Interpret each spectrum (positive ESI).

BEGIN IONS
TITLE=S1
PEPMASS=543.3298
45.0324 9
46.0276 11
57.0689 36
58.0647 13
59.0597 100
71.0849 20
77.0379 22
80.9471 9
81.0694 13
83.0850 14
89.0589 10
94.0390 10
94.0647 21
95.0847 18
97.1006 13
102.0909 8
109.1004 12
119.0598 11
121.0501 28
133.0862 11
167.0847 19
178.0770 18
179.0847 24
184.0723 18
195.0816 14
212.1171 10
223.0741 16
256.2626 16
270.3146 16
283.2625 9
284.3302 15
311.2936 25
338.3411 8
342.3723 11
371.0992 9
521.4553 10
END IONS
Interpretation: Fragments with one fitting formula: 121.0501 C4H9O4+, 58.0647 C3H8N+. Elutes at 1097 s.

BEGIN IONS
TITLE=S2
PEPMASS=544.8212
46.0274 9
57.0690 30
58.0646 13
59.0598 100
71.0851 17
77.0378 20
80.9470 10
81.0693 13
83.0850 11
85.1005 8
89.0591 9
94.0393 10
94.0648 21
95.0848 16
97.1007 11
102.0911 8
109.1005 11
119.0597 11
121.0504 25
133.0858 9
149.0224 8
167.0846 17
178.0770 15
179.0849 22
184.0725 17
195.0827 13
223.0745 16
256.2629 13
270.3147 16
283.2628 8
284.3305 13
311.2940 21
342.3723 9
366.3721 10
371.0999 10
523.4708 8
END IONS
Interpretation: Fragments with one fitting formula: 102.0911 C5H12NO+, 94.0648 C6H8N+. Elutes at 1101 s.

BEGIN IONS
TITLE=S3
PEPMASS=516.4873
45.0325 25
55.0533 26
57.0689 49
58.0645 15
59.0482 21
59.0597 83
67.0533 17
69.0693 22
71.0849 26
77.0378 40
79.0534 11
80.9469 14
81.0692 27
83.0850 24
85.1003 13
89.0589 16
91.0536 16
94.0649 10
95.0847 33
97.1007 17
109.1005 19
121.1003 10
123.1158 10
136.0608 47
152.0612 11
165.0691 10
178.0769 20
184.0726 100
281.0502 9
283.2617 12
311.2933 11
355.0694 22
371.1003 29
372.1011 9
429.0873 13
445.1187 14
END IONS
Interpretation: Fragments with one fitting formula: 94.0649 C6H8N+. Elutes at 1090 s.

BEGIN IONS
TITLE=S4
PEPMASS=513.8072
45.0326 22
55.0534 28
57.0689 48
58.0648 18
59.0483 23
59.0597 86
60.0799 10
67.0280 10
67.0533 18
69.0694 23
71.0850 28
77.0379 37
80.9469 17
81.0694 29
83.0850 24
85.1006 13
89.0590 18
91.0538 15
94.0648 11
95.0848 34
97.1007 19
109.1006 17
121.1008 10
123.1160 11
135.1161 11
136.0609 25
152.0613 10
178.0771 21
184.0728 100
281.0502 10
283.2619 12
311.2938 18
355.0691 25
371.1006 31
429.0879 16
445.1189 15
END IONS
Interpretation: Fragments with one fitting formula: 121.1008 C9H13+, 94.0648 C6H8N+, 58.0648 C3H8N+. Elutes at 1097 s.

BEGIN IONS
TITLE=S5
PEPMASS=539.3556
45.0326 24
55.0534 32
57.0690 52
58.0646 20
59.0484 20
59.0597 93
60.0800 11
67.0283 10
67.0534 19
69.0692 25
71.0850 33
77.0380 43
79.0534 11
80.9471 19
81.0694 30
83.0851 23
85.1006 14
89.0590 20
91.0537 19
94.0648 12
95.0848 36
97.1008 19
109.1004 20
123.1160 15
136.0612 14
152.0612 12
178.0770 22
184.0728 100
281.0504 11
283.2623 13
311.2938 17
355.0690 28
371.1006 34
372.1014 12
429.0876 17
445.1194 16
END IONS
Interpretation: Fragments with one fitting formula: 97.1008 C7H13+, 94.0648 C6H8N+. Elutes at 1101 s.

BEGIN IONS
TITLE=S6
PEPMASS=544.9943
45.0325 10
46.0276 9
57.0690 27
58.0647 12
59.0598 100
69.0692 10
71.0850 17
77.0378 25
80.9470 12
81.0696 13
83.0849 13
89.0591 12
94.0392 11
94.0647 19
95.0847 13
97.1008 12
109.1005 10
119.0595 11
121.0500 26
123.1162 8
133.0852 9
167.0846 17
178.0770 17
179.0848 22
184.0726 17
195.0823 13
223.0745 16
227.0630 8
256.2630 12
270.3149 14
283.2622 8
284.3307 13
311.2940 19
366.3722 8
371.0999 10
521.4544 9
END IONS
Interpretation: Fragments with one fitting formula: 121.0500 C4H9O4+, 97.1008 C7H13+, 94.0647 C6H8N+, 81.0696 C6H9+, 58.0647 C3H8N+. Elutes at 1095 s.

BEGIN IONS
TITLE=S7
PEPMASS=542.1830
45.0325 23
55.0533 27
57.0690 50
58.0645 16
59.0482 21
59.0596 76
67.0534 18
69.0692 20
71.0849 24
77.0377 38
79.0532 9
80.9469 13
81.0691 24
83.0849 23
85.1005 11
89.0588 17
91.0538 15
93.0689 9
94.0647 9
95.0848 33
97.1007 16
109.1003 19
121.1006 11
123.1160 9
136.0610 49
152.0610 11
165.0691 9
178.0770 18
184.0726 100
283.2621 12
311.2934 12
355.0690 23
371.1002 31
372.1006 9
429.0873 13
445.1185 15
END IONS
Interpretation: Fragments with one fitting formula: 94.0647 C6H8N+. Elutes at 1089 s.

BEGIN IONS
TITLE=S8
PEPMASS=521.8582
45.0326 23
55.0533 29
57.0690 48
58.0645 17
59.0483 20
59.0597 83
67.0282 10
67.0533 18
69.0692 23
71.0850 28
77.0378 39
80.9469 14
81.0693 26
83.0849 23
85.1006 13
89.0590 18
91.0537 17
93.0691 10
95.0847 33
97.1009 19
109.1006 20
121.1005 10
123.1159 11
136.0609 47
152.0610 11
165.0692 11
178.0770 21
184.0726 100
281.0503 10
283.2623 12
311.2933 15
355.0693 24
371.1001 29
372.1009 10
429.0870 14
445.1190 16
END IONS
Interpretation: Fragments with one fitting formula: 97.1009 C7H13+. Elutes at 1092 s.

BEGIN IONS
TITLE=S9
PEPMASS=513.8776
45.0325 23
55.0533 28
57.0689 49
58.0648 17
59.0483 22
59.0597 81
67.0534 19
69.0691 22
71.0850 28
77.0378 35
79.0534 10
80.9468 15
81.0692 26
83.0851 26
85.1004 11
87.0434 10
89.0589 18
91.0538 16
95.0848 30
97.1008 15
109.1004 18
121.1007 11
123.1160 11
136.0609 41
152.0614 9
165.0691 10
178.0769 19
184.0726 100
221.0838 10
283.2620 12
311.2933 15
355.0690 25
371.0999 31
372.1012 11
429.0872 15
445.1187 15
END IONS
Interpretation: Fragments with one fitting formula: 58.0648 C3H8N+. Elutes at 1093 s.

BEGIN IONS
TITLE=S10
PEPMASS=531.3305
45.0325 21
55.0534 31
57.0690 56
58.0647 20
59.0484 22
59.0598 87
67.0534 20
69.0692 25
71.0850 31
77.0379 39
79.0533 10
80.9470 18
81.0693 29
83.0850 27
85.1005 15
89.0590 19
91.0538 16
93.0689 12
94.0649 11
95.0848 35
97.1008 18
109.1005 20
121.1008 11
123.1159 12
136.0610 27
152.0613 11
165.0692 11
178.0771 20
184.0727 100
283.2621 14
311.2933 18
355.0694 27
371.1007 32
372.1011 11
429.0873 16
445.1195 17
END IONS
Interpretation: Fragments with one fitting formula: 97.1008 C7H13+, 94.0649 C6H8N+. Elutes at 1096 s.

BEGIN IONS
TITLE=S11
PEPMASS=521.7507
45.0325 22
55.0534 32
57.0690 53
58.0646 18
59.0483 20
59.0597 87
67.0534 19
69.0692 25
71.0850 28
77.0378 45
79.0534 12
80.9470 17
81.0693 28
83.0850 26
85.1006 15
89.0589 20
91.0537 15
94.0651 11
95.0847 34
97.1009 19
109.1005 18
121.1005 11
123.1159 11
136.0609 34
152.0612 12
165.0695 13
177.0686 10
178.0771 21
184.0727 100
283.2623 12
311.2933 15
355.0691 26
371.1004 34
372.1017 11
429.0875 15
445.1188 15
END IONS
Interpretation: Fragments with one fitting formula: 97.1009 C7H13+, 94.0651 C6H8N+. Elutes at 1095 s.

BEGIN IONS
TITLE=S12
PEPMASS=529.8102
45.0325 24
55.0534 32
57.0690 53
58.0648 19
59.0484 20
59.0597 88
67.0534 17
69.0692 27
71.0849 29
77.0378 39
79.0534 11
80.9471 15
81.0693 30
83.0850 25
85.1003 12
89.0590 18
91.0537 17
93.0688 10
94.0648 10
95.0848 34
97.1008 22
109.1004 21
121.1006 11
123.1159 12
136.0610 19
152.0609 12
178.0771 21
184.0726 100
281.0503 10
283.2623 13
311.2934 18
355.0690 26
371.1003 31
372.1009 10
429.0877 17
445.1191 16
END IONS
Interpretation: Fragments with one fitting formula: 97.1008 C7H13+, 94.0648 C6H8N+, 58.0648 C3H8N+. Elutes at 1098 s.

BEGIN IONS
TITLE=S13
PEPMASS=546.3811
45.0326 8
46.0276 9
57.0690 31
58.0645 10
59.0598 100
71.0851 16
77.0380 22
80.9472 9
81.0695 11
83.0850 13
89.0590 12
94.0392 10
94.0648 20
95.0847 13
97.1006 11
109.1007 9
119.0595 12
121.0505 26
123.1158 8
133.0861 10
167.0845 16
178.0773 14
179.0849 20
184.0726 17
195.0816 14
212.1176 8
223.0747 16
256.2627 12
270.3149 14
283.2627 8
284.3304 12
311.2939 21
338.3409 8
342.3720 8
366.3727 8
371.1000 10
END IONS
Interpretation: Fragments with one fitting formula: 121.0505 C5H5N4+, 94.0648 C6H8N+, 81.0695 C6H9+. Elutes at 1097 s.

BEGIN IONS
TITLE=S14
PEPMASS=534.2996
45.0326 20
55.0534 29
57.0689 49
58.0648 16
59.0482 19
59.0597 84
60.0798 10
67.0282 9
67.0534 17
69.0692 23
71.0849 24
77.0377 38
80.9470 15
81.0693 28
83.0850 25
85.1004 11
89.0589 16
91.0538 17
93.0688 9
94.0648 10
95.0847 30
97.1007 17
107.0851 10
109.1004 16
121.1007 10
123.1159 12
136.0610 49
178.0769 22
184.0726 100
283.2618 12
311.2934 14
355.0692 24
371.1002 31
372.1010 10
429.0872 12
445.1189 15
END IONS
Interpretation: Fragments with one fitting formula: 94.0648 C6H8N+, 58.0648 C3H8N+. Elutes at 1091 s.

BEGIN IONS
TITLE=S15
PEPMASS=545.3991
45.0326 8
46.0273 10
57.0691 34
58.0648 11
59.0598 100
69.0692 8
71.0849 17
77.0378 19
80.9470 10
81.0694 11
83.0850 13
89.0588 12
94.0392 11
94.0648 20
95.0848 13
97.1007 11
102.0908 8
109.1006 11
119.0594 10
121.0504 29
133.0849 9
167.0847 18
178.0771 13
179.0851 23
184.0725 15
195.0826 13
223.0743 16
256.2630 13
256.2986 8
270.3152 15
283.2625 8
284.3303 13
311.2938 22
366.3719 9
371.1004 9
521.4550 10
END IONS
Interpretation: Fragments with one fitting formula: 94.0648 C6H8N+, 58.0648 C3H8N+. Elutes at 1096 s.

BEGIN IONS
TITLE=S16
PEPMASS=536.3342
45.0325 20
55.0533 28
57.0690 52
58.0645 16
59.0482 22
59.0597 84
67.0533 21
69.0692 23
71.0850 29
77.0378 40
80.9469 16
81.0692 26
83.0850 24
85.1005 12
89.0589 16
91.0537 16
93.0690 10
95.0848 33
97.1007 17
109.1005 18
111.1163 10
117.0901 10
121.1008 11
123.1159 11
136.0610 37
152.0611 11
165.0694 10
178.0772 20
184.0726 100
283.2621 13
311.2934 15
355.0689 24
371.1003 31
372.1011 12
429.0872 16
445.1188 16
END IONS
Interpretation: Fragments with one fitting formula: 121.1008 C9H13+. Elutes at 1094 s.

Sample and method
Source given for the study: Water
Preparation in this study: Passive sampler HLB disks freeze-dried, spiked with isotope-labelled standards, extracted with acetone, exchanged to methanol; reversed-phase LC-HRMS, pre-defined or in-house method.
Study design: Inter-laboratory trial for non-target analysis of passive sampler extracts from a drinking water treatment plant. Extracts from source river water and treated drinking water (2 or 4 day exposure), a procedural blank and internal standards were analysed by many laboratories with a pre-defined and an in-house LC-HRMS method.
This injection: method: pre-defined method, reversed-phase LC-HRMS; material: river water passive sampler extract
Keywords: Network
